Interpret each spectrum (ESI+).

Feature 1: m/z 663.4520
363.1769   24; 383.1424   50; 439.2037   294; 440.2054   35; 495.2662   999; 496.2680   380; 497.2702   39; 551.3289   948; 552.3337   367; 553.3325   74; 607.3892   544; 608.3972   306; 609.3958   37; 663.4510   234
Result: Tentative formulas, best first: C37H64N2O6P+, score 0.09. Precursor loses C4H8 to 607.3892. Observed at 704 s.

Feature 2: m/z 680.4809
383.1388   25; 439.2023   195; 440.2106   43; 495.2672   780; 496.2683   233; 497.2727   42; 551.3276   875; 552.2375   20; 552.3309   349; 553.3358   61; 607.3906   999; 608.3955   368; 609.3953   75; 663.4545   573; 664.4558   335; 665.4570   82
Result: Ion formula probably C42H67NO4P+. A better scan would help confirm this. Observed at 707 s.

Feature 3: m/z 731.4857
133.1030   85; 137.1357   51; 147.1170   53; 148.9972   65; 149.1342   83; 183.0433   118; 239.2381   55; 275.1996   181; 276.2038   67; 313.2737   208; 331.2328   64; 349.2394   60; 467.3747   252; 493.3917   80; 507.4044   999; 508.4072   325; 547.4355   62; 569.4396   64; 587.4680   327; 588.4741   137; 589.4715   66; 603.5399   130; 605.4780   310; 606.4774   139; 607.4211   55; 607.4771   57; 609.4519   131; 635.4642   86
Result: Fragments with one fitting formula: 149.1342 C11H17+, 147.1170 C11H15+. Observed at 626 s.

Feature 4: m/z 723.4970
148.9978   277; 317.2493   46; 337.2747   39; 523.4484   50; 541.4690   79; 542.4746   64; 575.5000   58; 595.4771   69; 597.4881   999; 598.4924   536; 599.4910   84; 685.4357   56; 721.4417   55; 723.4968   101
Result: Likely 1-palmitoyl-2-linoleoyl-glycero-3-phosphoethanol, CCCCCC=CCC=CCCCCCCCC(=O)OC(COC(=O)CCCCCCCCCCCCCCC)COP(=O)(O)OCC or a close isomer (C39H73O8P, [M+Na]+). Observed at 673 s.
Annotated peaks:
  m/z 723.4968 C39H73NaO8P+ precursor
  m/z 317.2493 C21H33O2+
  m/z 148.9978 C2H7NaO4P+
Chance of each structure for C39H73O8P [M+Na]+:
  1-palmitoyl-2-linoleoyl-glycero-3-phosphoethanol, CCCCCC=CCC=CCCCCCCCC(=O)OC(COC(=O)CCCCCCCCCCCCCCC)COP(=O)(O)OCC, p=18%
  CCCCCC=CCC=CCCCCCCCC(=O)OC(COC(=O)C(C)CCCCCCCCCCCCC)COP(=O)(O)OCC, p=9%
  not listed, p=73%

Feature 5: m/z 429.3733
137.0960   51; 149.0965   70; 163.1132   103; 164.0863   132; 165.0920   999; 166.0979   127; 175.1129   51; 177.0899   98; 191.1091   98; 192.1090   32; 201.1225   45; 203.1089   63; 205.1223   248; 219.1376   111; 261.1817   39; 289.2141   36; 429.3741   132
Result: Ion formula probably C29H49O2+. A better scan would help confirm this. Observed at 628 s.
Annotated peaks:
  m/z 429.3741 C29H49O2+ precursor
  m/z 203.1089 C13H15O2+
  m/z 175.1129 C12H15O+
  m/z 165.0920 C10H13O2+
  m/z 163.1132 C11H15O+
  m/z 149.0965 C10H13O+

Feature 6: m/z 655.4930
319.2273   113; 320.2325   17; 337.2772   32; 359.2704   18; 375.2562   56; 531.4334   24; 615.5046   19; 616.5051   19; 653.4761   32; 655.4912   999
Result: Ion C39H68NaO6+, likely [M+Na]+ of C39H68O6; structure open. Observed at 624 s.
Annotated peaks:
  m/z 655.4912 C39H68NaO6+ precursor
  m/z 615.5046 C39H67O5+ (HNaO lost)
  m/z 375.2562 C23H35O4+
  m/z 337.2772 C21H37O3+

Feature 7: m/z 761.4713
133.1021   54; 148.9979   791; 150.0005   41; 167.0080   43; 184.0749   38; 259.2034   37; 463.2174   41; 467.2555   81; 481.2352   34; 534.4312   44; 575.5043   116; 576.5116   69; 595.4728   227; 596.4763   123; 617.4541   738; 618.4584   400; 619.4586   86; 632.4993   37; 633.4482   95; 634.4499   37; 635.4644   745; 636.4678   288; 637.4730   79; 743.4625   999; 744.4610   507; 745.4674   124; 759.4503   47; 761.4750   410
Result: Precursor loses H2O to 743.4625. Fragments with one fitting formula: 133.1021 C10H13+. Observed at 632 s.

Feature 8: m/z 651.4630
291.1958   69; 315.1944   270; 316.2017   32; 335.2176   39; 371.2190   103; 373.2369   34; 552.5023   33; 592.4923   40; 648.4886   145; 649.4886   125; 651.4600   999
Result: Ion formula probably C39H64NaO6+. A better scan would help confirm this. Observed at 618 s.

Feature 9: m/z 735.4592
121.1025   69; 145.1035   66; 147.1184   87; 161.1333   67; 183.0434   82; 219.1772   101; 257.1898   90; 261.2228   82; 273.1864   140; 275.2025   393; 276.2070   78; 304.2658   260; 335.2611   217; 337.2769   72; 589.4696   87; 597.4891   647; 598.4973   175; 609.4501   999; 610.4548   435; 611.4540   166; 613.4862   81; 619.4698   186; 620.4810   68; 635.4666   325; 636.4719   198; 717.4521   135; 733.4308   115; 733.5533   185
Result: Tentative formulas, best first: C36H68N2O11P+, score 0.12. Precursor loses H2O to 717.4521. Fragments with one fitting formula: 161.1333 C12H17+, 147.1184 C11H15+, 121.1025 C9H13+. Observed at 612 s.

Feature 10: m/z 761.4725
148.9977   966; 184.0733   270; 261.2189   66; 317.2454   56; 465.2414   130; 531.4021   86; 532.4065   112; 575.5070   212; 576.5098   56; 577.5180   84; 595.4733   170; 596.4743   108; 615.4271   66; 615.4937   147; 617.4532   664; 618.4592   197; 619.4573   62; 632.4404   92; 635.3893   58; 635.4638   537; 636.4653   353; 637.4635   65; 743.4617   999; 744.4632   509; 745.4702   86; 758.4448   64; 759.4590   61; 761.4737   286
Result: Precursor loses H2O to 743.4617. Observed at 623 s.

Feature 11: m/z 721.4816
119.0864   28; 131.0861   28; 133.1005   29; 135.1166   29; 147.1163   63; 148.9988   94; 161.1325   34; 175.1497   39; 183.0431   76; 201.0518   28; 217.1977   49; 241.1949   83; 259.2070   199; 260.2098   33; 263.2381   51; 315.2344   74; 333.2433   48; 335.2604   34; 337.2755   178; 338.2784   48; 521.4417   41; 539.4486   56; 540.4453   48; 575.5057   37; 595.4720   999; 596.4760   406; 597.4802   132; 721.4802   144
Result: Ion formula C41H70O8P+; adduct and structure open. Observed at 630 s.

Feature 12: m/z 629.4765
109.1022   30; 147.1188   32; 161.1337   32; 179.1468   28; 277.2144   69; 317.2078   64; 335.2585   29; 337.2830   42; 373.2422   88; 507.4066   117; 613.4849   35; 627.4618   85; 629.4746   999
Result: Fragments with one fitting formula: 161.1337 C12H17+, 109.1022 C8H13+. Observed at 629 s.

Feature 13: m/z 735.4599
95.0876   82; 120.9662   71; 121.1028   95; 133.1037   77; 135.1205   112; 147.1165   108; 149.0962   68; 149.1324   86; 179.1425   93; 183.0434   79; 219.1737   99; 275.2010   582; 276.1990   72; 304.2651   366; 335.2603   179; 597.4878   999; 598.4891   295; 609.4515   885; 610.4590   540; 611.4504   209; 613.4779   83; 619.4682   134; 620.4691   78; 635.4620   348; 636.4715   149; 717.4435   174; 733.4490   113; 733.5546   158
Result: Fragments with one fitting formula: 121.1028 C9H13+. Observed at 611 s.

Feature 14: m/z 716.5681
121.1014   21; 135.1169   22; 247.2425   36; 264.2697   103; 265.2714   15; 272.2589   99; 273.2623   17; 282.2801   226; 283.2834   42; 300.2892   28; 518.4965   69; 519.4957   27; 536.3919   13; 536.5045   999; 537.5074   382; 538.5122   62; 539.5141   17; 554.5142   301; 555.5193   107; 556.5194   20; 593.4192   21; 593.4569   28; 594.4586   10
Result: Ion formula C40H78NO9+; adduct and structure open. Observed at 609 s.

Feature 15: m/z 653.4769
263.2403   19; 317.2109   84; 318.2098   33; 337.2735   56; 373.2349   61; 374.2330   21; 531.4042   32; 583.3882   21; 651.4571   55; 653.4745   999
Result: Tentative formulas, best first: C36H65N2O8+, score 0.38. Observed at 611 s.

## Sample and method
Source given for the study: food metagenome
Instrument: maXis
Study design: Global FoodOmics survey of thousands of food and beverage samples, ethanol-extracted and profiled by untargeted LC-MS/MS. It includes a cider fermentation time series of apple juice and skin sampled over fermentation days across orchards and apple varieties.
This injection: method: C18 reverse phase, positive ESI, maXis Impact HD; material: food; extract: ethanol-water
Title: GFOP - Food - Plate1-26;28
MassIVE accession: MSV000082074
